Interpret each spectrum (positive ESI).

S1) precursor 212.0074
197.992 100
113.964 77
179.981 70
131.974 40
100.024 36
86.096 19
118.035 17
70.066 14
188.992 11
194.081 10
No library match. Formula: undetermined. Precursor loses CH4O to 179.981. Retention 22 s.

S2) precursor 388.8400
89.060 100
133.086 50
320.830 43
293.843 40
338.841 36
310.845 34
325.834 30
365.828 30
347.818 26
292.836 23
Likely inorganic or metal-containing ion. Retention 503 s.

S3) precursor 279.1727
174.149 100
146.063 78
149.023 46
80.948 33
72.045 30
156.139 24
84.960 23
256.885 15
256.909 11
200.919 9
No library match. Tentative formulas, best first: C12H27N2O3S+ 0.36. Fragments with one fitting formula: 156.139 C9H18NO+, 72.045 C3H6NO+. Retention 90 s.

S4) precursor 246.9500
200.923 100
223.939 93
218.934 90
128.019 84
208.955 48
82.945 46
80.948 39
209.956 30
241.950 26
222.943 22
Likely inorganic or metal-containing ion. Retention 18 s.

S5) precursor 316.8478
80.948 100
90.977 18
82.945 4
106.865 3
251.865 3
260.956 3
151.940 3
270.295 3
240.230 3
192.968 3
Likely inorganic or metal-containing ion. Retention 354 s.

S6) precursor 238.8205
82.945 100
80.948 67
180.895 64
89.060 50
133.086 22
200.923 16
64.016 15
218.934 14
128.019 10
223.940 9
Likely inorganic or metal-containing ion. Retention 18 s.

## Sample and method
Source given for the study: environmental samples
Instrument: Q Exactive
Preparation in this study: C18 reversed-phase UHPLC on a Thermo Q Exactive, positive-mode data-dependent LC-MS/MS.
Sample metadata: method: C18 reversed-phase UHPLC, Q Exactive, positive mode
Project: EMP 500 Metabolomics
MassIVE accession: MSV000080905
